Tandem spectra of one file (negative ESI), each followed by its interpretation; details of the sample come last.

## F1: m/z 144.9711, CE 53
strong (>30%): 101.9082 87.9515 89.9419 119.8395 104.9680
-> Reads as inorganic or metal-containing ion. Confidence 0.65. It comes off at 557 s.

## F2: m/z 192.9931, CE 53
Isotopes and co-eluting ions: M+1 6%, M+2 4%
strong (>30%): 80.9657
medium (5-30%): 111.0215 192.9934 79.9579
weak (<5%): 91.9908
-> Reads as inorganic or metal-containing ion. Confidence 0.80. It comes off at 560 s.

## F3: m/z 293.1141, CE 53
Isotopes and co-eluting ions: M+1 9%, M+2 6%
strong (>30%): 91.9911 293.1150 [C14H17N2O5- (precursor)] 164.0726 [C9H10NO2- (C5H7NO3 lost)] 165.1392
-> Ion formula probably C14H17N2O5-. Confidence 0.51. It comes off at 573 s.
Ranked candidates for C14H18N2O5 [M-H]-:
  Glutamylphenylalanine, NC(CCC(=O)NC(Cc1ccccc1)C(=O)O)C(=O)O (0.25)
  not listed (0.75)

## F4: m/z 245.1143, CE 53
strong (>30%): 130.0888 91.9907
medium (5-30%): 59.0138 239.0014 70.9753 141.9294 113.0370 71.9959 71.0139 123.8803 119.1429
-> Ion formula C10H17N2O5-; adduct and structure open. This scan alone may not settle the call. The spectrum may be mixed. It comes off at 576 s.

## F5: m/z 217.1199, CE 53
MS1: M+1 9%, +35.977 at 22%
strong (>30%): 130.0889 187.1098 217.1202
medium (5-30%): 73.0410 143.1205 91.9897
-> Ion formula C9H17N2O4-; adduct and structure open. It comes off at 582 s.

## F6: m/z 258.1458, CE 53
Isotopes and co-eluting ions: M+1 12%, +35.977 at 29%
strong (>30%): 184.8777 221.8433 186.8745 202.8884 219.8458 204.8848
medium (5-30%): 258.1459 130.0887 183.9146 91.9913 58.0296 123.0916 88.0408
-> Reads as inorganic or metal-containing ion. Confidence 0.80. It comes off at 582 s.

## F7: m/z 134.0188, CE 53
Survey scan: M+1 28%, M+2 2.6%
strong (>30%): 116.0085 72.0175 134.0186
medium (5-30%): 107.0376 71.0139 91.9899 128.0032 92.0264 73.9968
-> Ion formula probably C5HN4O-. What was isolated is the M+1 isotope of that ion. It comes off at 588 s.

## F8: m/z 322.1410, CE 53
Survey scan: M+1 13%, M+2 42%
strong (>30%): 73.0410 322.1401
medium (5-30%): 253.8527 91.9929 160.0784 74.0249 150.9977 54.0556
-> Low-mass fragments fit 74.0249 C2H4NO2-, 73.0410 C2H5N2O-. Candidate ion formulas, none certain: C15H20N3O5-, score 0.12. It comes off at 595 s.

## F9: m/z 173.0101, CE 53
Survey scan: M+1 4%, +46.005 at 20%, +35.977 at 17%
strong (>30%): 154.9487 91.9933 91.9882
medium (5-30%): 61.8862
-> Reads as inorganic or metal-containing ion. This scan alone may not settle the call. Confidence 0.78. It comes off at 608 s.

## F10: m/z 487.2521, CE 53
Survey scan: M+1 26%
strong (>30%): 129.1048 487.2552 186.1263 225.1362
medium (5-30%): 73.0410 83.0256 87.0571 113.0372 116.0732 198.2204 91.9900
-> Low-mass fragments fit 83.0256 C3H3N2O-, 73.0410 C2H5N2O-. It comes off at 611 s.

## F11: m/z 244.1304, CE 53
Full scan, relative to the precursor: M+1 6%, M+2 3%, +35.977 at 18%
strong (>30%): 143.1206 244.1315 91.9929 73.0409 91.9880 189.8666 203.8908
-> Ion formula C10H18N3O4-; adduct and structure open. This scan alone may not settle the call. Much of the strong signal is not assigned to this ion. It comes off at 617 s.

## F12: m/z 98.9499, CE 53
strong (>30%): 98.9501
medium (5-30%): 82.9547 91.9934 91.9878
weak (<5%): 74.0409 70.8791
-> Reads as inorganic or metal-containing ion. Confidence 0.65. It comes off at 621 s.

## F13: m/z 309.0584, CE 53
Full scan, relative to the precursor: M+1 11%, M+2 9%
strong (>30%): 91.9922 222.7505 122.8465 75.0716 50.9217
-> Ion formula C10H17N2O5S2-; adduct and structure open. This scan alone may not settle the call. Much of the strong signal is not assigned to this ion. It comes off at 630 s.

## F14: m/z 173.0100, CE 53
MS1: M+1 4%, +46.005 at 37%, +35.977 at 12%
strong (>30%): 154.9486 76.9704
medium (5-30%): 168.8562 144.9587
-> Reads as inorganic or metal-containing ion. Confidence 0.65. It comes off at 633 s.

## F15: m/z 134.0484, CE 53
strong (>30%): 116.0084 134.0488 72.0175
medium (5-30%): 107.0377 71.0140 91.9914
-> Unknown. The spectrum may be mixed. It comes off at 633 s.

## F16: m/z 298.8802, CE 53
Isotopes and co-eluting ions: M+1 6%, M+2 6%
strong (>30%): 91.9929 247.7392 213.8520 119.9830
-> Reads as inorganic or metal-containing ion. Confidence 0.65. It comes off at 643 s.

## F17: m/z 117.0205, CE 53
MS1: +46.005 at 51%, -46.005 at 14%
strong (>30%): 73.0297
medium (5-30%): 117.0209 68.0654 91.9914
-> Ion formula probably C5HN4-. Another ion of the same compound would help confirm this. It comes off at 661 s.

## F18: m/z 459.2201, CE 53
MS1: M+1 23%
strong (>30%): 459.2205 [C18H31N6O8- (precursor)] 87.0569 [C3H7N2O-] 129.1048 91.9896 197.1052 [C8H13N4O2-] 116.0732
medium (5-30%): 97.0417 [C4H5N2O-] 73.0410 [C2H5N2O-] 186.1261 91.9952 200.1421 257.1625 [C11H21N4O3-] 215.1154 [C8H15N4O3-] 101.9107
-> Ion formula probably C18H31N6O8-. Confidence 0.66. It comes off at 665 s.

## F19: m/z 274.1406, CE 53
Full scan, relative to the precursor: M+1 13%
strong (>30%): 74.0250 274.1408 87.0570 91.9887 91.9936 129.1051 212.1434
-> Likely formula C11H21N3O5 ([M-H]-, ion C11H20N3O5-). It comes off at 669 s.

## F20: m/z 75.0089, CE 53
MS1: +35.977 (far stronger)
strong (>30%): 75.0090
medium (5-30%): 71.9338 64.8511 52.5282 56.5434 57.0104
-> Ion formula probably C2H3O3-. May be an in-source fragment. It comes off at 681 s.

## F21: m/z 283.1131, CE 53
strong (>30%): 88.0411 [C3H6NO2- (C5H10N5NaO2 lost)]
medium (5-30%): 245.1360 185.0993 175.1331 53.9709
-> Ion formula probably C8H16N6NaO4-. Another ion of the same compound would help confirm this. Confidence 0.75. It comes off at 681 s.

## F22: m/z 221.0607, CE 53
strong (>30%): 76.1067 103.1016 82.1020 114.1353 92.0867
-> Ion formula probably C15H9O2-. Much of the strong signal is not assigned to this ion. It comes off at 684 s.

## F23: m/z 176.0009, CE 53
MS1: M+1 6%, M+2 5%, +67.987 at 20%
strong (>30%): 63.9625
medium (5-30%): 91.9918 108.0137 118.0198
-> Reads as inorganic or metal-containing ion. Confidence 0.80. It comes off at 687 s.

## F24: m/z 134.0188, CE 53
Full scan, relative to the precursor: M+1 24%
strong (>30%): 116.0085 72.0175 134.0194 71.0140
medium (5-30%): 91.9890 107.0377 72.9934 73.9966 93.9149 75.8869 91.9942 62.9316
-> Ion formula probably C5HN4O-. What was isolated is the M+1 isotope of that ion. It comes off at 690 s.

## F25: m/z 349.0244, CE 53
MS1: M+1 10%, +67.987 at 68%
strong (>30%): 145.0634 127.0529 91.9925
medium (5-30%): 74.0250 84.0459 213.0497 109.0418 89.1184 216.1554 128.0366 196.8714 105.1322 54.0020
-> Low-mass fragments fit 84.0459 C4H6NO-, 74.0250 C2H4NO2-. It comes off at 709 s.

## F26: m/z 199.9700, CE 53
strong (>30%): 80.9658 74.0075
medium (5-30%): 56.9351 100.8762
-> Reads as inorganic or metal-containing ion. Confidence 0.65. It comes off at 713 s.

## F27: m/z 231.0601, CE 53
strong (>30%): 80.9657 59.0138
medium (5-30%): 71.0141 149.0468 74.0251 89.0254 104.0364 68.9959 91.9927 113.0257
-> Low-mass fragments fit 149.0468 C6H5N4O-, 74.0251 C2H4NO2-, 71.0141 C3H3O2-, 59.0138 C2H3O2-. The spectrum may be mixed. It comes off at 723 s.

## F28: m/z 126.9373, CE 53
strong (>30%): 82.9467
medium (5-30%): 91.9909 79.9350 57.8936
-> Reads as inorganic or metal-containing ion. Confidence 0.65. It comes off at 723 s.

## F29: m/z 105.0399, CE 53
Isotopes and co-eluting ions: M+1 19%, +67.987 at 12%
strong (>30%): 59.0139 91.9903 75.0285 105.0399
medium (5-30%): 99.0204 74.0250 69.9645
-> Precursor loses CH2O to 75.0285. It comes off at 725 s.

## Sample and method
Source: Mus musculus
Acquired on: Thermo Q Exactive Orbitrap
Study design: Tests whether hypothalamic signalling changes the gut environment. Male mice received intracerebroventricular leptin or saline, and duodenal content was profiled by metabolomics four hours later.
Sample metadata: dose: 3 µg per mouse; time: 4 h after injection; material: duodenum intestinal content; treatment: intracerebroventricular leptin; chromatography: HILIC; Merck SeQuant ZIC-HILIC (150 x 2.1 mm, 5 µm)
Study: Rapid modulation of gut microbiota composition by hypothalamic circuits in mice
